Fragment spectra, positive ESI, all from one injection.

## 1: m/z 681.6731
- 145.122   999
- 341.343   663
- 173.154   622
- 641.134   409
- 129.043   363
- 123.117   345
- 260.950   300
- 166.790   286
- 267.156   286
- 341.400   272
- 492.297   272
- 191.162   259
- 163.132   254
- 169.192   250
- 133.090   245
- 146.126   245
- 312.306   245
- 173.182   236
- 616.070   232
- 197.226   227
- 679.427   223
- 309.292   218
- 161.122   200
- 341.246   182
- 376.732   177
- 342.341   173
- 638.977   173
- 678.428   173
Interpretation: Possibly a dimer of the ion at 341.343. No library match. Formula candidates: C44H89O4+, score 0.17. tR 8.0 min.

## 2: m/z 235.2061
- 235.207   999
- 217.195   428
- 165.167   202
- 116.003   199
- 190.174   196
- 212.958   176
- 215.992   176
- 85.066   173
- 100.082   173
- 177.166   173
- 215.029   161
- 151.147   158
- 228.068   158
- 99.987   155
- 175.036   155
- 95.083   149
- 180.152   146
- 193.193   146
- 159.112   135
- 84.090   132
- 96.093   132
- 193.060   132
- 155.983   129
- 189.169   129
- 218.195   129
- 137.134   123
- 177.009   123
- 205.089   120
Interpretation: Ion formula probably C16H27O+. Much of the strong signal is not assigned to this ion. tR 7.0 min.

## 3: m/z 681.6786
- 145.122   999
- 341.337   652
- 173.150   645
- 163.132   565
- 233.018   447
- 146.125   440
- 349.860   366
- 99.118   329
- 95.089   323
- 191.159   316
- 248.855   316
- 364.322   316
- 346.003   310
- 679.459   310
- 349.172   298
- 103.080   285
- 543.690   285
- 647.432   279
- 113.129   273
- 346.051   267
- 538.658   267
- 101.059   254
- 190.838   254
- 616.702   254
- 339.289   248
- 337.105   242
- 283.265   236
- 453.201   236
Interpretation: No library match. No formula scored well. tR 8.0 min.

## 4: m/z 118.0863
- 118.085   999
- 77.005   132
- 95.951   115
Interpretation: Ion formula probably C5H12NO2+. A better scan would help confirm this. tR 7.4 min.

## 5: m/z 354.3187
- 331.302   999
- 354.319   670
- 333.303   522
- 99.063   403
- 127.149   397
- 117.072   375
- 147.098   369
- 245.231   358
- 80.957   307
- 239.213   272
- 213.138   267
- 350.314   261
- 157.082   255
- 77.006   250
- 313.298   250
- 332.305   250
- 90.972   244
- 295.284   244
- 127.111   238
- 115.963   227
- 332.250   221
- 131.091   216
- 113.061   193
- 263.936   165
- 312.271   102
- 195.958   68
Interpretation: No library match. No formula scored well. Neutral losses: C3H6 to 312.271. tR 8.0 min.

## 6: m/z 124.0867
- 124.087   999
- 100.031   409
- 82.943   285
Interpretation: Ion formula probably C6H10N3+. A better scan would help confirm this. tR 7.4 min.

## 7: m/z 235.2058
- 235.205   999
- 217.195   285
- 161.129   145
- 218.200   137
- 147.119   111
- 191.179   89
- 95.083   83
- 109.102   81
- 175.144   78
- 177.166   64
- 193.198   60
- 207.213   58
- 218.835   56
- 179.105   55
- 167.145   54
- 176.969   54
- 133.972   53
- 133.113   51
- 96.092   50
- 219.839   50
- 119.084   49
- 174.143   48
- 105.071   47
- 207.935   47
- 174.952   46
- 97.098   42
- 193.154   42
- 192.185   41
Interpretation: The ion is C16H27O+. tR 7.0 min.

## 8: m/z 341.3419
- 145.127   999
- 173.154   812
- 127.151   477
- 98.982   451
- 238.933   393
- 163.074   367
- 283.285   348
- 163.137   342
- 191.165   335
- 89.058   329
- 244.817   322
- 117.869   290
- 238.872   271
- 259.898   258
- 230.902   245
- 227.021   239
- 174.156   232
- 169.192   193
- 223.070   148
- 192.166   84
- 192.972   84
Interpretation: Ion formula probably C22H45O2+. A better scan would help confirm this. Much of the strong signal is not assigned to this ion. tR 7.6 min.

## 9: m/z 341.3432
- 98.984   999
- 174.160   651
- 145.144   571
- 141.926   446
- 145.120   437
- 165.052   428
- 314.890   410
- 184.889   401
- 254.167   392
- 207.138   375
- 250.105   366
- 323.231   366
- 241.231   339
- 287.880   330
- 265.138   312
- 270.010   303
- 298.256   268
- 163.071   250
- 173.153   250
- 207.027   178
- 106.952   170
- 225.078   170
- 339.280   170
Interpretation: Ion formula probably C22H45O2+. A better scan would help confirm this. Much of the strong signal is not assigned to this ion. tR 7.6 min.

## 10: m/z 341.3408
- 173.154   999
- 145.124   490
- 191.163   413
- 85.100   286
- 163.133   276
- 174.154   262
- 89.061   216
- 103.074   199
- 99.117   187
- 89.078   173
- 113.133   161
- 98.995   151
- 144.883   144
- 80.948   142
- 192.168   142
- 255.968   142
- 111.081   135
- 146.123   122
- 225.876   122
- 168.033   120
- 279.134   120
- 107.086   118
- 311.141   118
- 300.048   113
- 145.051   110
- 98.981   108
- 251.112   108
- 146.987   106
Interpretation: Ion formula probably C22H45O2+. Much of the strong signal is not assigned to this ion. tR 7.9 min.

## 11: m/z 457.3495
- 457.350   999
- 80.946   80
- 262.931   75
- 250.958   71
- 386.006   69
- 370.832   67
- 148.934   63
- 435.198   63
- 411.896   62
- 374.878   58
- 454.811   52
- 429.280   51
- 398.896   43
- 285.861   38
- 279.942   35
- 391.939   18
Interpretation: The ion is C24H50NaO6+. Another ion of the same compound would help confirm this. tR 7.7 min.

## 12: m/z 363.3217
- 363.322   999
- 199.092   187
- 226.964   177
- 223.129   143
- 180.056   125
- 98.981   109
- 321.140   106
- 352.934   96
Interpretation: Ion formula probably C22H44NaO2+. Another ion of the same compound would help confirm this. tR 7.9 min.

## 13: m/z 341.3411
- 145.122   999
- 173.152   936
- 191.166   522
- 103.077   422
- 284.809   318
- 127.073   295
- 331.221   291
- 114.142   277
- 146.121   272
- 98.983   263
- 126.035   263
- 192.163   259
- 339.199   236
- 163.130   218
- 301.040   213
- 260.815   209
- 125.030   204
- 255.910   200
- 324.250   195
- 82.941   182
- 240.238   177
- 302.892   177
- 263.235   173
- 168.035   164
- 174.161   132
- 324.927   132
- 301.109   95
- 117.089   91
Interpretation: Ion formula probably C22H45O2+. Much of the strong signal is not assigned to this ion. tR 7.8 min.

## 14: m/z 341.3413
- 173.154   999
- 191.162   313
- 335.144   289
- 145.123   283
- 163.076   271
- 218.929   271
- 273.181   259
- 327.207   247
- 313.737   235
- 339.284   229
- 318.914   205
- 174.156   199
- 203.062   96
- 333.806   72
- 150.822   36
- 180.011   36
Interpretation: Ion formula probably C22H45O2+. Much of the strong signal is not assigned to this ion. tR 7.7 min.

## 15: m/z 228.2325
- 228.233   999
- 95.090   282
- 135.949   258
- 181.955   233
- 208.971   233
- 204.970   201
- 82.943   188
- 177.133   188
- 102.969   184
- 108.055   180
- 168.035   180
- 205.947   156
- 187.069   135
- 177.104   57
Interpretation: Ion formula probably C14H30NO+. A better scan would help confirm this. Much of the strong signal is not assigned to this ion. tR 7.6 min.

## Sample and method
Species named by the depositors: Homo sapiens
MS platform: maXis
Preparation in this study: Products extracted in 50:50 ethanol/water, dried, resuspended with internal standards (fluconazole, amitriptyline); UPLC C18 column, maXis Q-TOF, positive ESI, data-dependent MS/MS, m/z 80-2000.
Method: UPLC-Q-TOF maXis positive mode
Material: personal beauty product
Title: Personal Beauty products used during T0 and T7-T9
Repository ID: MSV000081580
